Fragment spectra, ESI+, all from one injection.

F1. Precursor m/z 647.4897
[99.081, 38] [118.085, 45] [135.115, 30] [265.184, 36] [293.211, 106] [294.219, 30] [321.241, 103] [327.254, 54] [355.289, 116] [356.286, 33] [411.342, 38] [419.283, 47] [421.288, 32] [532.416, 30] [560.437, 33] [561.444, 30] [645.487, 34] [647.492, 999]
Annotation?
Tentative composition C37H68NaO7+. This scan alone may not settle the call. Estimated probability 0.71. Observed at 11.2 min.

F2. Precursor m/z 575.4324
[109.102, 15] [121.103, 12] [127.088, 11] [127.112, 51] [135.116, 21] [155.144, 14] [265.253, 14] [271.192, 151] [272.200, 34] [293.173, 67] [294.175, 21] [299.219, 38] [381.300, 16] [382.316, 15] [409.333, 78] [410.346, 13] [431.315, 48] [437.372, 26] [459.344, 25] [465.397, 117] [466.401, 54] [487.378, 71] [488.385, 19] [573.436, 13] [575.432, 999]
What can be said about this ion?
Tentative composition C33H60NaO6+. Observed at 11.3 min.

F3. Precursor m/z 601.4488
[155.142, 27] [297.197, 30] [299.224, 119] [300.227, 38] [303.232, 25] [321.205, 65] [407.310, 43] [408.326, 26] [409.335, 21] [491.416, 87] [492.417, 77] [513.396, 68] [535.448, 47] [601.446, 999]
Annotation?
Tentative composition C35H62NaO6+. Observed at 11.4 min.

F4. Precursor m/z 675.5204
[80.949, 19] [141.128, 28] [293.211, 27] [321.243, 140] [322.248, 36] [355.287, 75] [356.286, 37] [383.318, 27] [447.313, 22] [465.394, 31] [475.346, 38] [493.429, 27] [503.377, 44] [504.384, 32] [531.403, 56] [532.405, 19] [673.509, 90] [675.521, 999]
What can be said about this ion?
Tentative composition C39H72NaO7+. Observed at 11.5 min.

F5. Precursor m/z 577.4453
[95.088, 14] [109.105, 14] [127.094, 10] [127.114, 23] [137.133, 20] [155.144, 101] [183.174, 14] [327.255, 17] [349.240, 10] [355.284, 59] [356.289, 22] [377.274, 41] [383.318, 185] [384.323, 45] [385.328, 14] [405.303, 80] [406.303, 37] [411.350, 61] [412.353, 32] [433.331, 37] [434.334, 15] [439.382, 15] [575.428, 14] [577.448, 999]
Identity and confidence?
Tentative composition C33H62NaO6+. Observed at 11.6 min.

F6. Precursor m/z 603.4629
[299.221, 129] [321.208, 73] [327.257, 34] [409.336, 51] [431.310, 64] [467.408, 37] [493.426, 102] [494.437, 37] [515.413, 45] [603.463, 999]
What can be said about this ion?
Tentative composition C35H64NaO6+. Observed at 11.8 min.

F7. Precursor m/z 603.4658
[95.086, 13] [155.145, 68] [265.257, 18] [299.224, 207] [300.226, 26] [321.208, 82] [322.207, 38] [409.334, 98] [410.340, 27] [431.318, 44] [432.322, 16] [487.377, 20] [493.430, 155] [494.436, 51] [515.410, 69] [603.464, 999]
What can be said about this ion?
Tentative composition C35H64NaO6+. Observed at 11.8 min.

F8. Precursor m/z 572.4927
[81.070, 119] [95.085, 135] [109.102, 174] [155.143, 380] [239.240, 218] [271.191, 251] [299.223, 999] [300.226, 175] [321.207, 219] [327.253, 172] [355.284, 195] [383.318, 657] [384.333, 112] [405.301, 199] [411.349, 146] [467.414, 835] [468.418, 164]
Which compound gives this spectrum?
C33H66NO6+; most likely C33H62O6 as [M+NH4]+. No structure assigned. Likely class: Glycerolipids. Estimated probability 0.95. Observed at 11.8 min.

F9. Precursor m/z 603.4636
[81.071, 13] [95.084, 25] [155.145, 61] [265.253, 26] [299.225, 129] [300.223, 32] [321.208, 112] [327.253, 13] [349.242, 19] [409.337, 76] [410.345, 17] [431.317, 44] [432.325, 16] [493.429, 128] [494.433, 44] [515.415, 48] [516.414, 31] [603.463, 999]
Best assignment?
Tentative composition C35H64NaO6+. Observed at 11.8 min.

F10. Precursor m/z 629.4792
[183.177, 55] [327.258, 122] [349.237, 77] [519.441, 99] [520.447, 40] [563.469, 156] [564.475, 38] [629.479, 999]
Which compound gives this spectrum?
Tentative composition C37H66NaO6+. Observed at 11.9 min.

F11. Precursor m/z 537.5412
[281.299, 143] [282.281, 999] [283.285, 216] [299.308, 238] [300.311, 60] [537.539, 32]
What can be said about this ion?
[M+H]+ of C34H68N2O2; a weak lead is N-[2-(hexadecanoylamino)ethyl]hexadecanamide, CCCCCCCCCCCCCCCC(=O)NCCNC(=O)CCCCCCCCCCCCCCC or something close to it. Estimated probability 0.68. Observed at 12.0 min.
Candidates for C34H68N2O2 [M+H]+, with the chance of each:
  N-[2-(hexadecanoylamino)ethyl]hexadecanamide, CCCCCCCCCCCCCCCC(=O)NCCNC(=O)CCCCCCCCCCCCCCC: 68%
  none of these: 32%

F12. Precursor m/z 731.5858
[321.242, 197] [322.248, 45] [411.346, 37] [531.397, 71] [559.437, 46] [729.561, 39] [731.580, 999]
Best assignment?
Tentative composition C43H80NaO7+. Observed at 12.8 min.

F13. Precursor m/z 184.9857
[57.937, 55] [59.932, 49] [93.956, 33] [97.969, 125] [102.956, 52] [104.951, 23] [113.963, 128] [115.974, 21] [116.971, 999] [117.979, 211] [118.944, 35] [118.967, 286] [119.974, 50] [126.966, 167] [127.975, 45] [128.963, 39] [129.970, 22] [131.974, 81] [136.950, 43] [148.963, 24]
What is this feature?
Reads as inorganic or metal-containing ion. Estimated probability 0.80. Observed at 13.2 min.

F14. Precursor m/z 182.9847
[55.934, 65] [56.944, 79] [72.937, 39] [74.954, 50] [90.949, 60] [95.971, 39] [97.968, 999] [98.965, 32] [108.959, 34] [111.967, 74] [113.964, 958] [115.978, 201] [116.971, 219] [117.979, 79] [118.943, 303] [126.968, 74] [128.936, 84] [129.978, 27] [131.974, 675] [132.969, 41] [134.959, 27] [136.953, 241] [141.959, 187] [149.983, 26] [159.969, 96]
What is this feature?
Reads as inorganic or metal-containing ion. Estimated probability 0.80. Observed at 13.4 min.

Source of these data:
Source given for the study: food metagenome
MS platform: maXis
Extract: ethanol-water (9:1)
Setting: liquid
Food category: food_source_complex
Method: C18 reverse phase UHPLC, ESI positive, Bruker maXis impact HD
Material: Infant_formula_NFS
Title: GFOP - Food - Beverage - Data set 1
Tags: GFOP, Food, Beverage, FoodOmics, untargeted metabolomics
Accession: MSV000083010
